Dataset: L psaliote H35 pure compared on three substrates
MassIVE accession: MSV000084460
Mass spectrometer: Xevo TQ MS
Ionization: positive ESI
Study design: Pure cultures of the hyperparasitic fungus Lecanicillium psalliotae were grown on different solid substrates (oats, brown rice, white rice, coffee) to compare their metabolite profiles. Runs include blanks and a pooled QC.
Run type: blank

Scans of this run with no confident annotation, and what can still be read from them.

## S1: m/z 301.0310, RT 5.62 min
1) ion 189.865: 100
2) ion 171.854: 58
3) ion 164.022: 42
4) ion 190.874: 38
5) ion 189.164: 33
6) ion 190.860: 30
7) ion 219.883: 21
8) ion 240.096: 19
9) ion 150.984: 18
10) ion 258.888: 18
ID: Likely inorganic or metal-containing ion. Confidence 0.65.

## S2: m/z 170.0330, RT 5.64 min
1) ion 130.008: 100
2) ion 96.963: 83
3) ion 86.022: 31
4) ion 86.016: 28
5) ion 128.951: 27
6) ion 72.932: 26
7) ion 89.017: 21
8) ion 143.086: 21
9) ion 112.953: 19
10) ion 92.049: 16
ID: No confident formula. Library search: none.

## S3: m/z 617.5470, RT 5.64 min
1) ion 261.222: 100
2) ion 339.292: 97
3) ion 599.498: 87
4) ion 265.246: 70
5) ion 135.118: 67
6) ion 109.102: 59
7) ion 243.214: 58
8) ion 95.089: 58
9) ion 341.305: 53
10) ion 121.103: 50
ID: No confident formula. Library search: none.

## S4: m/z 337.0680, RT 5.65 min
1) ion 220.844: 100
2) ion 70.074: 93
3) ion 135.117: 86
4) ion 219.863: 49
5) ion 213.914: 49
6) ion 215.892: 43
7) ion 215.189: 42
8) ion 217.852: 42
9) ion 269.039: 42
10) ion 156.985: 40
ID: Tentative composition C17H14NaO6+. A better scan would help confirm this.

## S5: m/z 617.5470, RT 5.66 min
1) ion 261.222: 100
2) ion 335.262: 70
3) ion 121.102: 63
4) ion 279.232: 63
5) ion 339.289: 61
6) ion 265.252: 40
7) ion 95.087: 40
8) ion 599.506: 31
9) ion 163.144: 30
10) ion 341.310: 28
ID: No confident formula. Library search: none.

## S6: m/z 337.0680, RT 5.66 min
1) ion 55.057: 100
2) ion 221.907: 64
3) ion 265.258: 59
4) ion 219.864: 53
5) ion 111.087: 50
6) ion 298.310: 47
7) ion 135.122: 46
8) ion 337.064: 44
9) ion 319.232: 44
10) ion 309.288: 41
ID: Tentative composition C17H14NaO6+. A better scan would help confirm this.

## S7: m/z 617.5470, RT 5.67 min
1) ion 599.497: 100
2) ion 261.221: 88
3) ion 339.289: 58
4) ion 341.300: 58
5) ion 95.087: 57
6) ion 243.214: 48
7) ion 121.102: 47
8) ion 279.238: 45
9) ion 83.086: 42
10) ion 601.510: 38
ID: No confident formula. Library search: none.

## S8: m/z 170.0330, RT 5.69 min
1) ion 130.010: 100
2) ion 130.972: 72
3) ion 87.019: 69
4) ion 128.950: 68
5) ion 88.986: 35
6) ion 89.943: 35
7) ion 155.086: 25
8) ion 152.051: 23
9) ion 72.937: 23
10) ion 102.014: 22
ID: No confident formula. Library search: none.

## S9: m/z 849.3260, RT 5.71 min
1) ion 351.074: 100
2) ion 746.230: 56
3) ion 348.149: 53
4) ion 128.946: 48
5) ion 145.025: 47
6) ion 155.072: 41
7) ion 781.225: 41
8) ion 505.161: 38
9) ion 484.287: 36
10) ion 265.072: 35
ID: No confident formula. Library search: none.

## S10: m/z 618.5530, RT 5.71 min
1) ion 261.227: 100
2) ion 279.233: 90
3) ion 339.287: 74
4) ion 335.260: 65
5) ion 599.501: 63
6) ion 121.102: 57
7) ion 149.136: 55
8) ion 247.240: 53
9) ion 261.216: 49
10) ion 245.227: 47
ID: No confident formula. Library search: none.

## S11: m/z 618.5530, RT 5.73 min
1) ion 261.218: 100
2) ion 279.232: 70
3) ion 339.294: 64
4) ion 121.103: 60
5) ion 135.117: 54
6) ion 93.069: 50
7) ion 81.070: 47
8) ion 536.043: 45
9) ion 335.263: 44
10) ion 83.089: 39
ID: No confident formula. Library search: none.

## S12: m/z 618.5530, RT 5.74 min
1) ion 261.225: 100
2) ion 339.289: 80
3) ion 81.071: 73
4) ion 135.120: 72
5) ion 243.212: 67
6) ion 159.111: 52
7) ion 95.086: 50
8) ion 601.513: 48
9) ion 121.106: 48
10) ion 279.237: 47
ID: No confident formula. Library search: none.

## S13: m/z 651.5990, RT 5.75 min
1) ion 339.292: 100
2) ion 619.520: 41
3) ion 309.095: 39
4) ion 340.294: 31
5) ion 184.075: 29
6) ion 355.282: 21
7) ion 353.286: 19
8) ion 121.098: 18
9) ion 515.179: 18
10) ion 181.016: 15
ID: No confident formula. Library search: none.

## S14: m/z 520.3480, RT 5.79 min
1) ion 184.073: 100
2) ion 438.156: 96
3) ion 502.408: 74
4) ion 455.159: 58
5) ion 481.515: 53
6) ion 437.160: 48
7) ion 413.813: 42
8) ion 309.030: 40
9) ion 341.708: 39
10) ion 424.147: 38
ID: No confident formula. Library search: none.

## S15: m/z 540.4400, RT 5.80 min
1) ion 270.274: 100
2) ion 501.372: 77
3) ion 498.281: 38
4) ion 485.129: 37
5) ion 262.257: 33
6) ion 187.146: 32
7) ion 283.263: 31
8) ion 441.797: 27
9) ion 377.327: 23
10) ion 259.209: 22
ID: No confident formula. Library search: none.

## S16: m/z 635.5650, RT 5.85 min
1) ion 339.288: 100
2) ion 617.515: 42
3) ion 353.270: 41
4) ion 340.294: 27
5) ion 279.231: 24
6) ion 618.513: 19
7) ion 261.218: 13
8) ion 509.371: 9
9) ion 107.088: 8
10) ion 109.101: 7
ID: No confident formula. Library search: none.

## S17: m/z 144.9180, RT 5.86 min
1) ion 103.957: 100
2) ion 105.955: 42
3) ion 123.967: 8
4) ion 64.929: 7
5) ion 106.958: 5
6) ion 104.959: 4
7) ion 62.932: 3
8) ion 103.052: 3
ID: Likely inorganic or metal-containing ion. Confidence 0.80.

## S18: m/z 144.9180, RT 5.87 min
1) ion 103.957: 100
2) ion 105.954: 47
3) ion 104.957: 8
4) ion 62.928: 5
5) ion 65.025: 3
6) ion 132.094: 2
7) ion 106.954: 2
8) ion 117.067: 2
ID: Likely inorganic or metal-containing ion. Confidence 0.80.

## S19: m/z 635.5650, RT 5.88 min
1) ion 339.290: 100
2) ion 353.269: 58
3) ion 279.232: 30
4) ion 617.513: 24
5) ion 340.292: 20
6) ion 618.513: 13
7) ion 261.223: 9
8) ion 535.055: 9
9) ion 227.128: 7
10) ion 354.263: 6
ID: Ranked ion formulas (unconfirmed): C40H75O5+ (45% of fragment height). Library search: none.

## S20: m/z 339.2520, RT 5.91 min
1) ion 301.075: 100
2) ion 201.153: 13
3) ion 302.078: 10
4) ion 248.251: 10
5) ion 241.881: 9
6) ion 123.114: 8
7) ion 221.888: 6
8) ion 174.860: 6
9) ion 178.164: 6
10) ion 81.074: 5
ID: Tentative composition C20H35O4+. A better scan would help confirm this.

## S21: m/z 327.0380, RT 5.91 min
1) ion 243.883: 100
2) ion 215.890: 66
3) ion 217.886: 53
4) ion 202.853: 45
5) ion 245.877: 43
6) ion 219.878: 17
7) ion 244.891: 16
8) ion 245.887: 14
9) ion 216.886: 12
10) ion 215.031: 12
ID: Likely inorganic or metal-containing ion. Confidence 0.80.

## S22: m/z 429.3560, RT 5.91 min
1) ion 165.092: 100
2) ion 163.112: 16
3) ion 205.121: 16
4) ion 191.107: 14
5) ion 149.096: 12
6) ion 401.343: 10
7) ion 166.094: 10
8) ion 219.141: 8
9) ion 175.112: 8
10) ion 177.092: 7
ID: No confident formula. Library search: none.

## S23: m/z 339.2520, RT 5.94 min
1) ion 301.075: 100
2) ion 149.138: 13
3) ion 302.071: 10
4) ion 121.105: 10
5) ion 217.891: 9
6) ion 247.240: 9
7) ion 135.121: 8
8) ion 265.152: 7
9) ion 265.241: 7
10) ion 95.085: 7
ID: Tentative composition C20H35O4+. A better scan would help confirm this.

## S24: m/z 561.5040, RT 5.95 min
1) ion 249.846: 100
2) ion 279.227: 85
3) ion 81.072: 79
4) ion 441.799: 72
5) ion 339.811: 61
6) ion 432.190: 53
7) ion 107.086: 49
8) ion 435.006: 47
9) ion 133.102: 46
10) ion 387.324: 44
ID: No confident formula. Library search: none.

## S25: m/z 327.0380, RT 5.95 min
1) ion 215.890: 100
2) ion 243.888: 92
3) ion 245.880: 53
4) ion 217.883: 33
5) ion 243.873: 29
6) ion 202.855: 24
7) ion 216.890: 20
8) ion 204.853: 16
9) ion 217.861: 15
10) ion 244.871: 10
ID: Likely inorganic or metal-containing ion. Confidence 0.80.

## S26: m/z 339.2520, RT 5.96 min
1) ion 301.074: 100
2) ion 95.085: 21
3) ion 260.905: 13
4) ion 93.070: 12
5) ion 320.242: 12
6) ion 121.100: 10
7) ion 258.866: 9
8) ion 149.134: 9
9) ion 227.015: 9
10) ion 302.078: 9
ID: Tentative composition C20H35O4+. A better scan would help confirm this.

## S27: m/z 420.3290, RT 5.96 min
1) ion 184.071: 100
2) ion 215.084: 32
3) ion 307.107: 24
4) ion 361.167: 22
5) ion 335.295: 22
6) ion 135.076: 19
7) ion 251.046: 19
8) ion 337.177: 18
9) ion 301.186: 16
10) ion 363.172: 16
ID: No confident formula. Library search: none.

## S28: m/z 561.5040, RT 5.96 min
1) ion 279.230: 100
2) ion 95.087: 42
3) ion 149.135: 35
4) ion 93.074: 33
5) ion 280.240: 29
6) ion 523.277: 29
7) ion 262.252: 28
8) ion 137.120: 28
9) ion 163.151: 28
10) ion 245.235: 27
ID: No confident formula. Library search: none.

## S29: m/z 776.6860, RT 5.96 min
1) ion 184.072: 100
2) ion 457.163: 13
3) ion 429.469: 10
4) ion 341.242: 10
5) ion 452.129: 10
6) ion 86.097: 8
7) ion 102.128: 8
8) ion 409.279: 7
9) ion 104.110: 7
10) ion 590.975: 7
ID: No confident formula. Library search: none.

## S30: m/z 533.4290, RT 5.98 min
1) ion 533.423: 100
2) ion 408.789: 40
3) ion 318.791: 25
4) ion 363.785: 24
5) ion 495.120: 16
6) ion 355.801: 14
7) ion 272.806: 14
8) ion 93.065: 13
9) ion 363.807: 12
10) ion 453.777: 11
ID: No confident formula. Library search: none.

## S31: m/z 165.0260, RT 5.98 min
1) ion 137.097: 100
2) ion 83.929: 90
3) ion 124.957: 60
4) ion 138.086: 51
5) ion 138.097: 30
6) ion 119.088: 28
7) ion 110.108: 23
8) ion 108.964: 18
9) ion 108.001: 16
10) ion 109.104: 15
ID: Neutral losses: C4H8 to 108.964. No confident formula. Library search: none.

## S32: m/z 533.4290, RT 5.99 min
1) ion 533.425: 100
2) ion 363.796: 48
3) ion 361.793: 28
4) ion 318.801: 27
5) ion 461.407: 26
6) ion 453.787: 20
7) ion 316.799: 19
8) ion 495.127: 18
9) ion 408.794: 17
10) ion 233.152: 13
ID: No confident formula. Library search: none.

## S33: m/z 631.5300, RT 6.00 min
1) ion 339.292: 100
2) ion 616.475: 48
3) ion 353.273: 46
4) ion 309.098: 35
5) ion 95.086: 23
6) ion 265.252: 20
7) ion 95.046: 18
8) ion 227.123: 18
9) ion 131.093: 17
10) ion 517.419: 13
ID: No confident formula. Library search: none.

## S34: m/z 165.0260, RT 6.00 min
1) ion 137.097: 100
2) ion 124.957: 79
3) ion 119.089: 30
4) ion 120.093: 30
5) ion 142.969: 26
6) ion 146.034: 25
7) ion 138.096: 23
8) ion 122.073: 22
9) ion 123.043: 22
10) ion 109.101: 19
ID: No confident formula. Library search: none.
